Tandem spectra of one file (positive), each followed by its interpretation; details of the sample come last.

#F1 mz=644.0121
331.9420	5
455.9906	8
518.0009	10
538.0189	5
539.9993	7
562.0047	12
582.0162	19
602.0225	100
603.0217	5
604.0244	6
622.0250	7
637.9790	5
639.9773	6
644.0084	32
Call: Reads as inorganic or metal-containing ion. This scan alone may not settle the call. Eluted at 3 s.

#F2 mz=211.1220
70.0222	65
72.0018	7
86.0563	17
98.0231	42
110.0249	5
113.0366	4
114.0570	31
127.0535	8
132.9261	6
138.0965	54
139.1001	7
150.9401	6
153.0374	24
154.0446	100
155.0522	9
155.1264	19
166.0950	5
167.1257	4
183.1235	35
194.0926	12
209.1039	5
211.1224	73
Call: Small ions: 127.0535 C10H7+. No formula scored well. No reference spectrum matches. Eluted at 4 s.

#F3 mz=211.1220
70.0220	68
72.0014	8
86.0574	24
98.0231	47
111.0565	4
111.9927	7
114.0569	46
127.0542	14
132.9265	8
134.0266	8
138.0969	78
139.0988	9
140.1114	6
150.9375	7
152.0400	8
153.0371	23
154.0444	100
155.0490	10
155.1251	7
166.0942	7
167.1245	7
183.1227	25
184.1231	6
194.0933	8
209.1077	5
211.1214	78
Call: Small ions: 127.0542 C10H7+. No formula scored well. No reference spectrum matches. Eluted at 6 s.

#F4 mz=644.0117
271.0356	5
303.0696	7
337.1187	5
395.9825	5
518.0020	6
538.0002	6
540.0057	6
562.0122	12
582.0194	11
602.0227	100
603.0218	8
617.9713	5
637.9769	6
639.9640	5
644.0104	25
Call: Reads as inorganic or metal-containing ion. This scan alone may not settle the call. Eluted at 6 s.

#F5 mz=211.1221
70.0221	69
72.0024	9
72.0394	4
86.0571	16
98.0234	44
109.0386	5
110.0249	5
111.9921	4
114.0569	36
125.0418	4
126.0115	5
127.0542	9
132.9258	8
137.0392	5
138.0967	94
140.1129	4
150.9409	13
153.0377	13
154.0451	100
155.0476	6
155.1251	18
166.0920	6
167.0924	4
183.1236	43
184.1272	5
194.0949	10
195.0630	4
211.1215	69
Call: Small ions: 127.0542 C10H7+. No formula scored well. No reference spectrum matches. Eluted at 8 s.

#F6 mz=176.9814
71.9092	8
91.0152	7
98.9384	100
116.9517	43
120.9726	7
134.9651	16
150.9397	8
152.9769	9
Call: Reads as inorganic or metal-containing ion. Eluted at 9 s.

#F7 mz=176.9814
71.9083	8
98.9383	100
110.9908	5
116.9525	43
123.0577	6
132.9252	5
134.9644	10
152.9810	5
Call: Reads as inorganic or metal-containing ion. Eluted at 12 s.

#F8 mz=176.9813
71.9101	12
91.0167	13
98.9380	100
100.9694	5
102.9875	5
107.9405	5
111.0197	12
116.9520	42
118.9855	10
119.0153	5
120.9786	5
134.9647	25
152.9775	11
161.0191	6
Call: Reads as inorganic or metal-containing ion. Eluted at 15 s.

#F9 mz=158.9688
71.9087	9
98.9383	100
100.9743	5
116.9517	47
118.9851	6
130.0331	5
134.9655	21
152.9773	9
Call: Reads as inorganic or metal-containing ion. Eluted at 16 s.

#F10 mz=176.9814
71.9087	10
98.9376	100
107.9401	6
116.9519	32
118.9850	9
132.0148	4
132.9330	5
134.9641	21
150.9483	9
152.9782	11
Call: Reads as inorganic or metal-containing ion. Eluted at 17 s.

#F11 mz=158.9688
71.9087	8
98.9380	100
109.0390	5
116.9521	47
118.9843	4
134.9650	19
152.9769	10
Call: Reads as inorganic or metal-containing ion. Eluted at 17 s.

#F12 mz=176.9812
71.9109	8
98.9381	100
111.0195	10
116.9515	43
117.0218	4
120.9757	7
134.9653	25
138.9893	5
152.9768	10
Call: Reads as inorganic or metal-containing ion. Eluted at 19 s.

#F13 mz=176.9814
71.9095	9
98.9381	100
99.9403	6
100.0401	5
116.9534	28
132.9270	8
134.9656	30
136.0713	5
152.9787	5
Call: Reads as inorganic or metal-containing ion. Eluted at 20 s.

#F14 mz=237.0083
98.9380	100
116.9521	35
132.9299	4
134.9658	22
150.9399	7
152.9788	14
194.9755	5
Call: Reads as inorganic or metal-containing ion. Eluted at 21 s.

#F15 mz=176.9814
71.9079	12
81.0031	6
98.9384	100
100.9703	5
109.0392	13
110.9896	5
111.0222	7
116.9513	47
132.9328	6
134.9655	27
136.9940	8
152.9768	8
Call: Reads as inorganic or metal-containing ion. Eluted at 22 s.

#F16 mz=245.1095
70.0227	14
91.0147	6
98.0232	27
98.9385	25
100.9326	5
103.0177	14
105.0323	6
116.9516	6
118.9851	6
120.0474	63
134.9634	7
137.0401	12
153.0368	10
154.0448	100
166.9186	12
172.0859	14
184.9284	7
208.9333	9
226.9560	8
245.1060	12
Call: Precursor loses C3H9NO2 to 154.0448. No formula scored well. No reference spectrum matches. Eluted at 23 s.

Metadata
Acquired on: impact HD
Run type: pooled QC
Title: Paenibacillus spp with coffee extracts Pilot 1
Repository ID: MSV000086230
